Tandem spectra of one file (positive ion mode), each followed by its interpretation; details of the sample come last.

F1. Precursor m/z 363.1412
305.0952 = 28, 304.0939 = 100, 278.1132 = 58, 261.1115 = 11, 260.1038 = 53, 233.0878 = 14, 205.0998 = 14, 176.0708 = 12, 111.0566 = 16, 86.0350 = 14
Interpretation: Fragments with one fitting formula: 111.0566 C5H7N2O+. It comes off at 39 s.

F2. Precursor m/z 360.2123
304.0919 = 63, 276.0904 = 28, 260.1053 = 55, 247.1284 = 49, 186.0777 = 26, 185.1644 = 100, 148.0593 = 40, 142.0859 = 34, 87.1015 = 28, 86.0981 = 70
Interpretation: Ion formula probably C16H30N3O6+. A better scan would help confirm this. It comes off at 42 s.

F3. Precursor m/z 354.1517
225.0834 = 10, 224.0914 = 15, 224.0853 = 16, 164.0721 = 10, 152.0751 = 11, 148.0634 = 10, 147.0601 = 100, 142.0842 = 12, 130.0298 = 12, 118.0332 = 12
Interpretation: Unassigned. It comes off at 45 s.

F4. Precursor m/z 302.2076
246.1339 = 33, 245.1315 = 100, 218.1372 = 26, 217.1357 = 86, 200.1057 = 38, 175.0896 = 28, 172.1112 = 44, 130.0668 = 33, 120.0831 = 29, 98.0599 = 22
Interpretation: Ion formula probably C14H28N3O4+. This spectrum alone may not be enough to confirm it. It comes off at 52 s.

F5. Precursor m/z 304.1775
304.1771 = 26 (C15H22N5O2+ precursor), 287.1518 = 19 (C15H19N4O2+ (NH3 lost)), 263.9017 = 16, 248.9417 = 15, 245.1291 = 77 (C14H17N2O2+ (CH5N3 lost)), 217.1344 = 100 (C13H17N2O+ (C2H5N3O lost)), 200.1071 = 52 (C13H14NO+), 126.0925 = 21 (C7H12NO+), 120.0827 = 34, 98.0605 = 15 (C5H8NO+)
Interpretation: Likely N=C(N)NCCCC1NC(=O)C(Cc2ccccc2)NC1=O or a close isomer (C15H21N5O2, [M+H]+). It comes off at 53 s.
Chance of each structure for C15H21N5O2 [M+H]+: 0.70 N=C(N)NCCCC1NC(=O)C(Cc2ccccc2)NC1=O; 0.30 other

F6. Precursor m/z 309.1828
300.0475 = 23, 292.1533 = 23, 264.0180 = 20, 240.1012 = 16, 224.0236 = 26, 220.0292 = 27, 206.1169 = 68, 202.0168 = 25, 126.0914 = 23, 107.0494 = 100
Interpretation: Ion formula probably C16H25N2O4+. A better scan would help confirm this. Some main peaks are unassigned, so the spectrum may be mixed. It comes off at 111 s.

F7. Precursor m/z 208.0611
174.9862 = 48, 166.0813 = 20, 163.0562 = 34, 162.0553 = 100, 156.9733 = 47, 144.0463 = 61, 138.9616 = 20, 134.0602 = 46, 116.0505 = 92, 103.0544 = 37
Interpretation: Composition C10H10NO4+; not identified further. Some main peaks are unassigned, so the spectrum may be mixed. It comes off at 136 s.

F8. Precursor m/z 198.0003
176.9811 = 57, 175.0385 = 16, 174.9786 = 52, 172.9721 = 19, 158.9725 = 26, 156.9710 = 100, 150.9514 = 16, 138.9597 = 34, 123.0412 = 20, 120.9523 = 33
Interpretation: Reads as inorganic or metal-containing ion. A better scan would help confirm this. It comes off at 146 s.

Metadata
Organism or sample type: Mus musculus
Acquired on: maXis
Run details: material: feces; time: day of treatment: d6; method: C18 reverse phase, positive ESI LC-MS/MS; treatment: pHMO in drinking water; treatment stage: Treatment
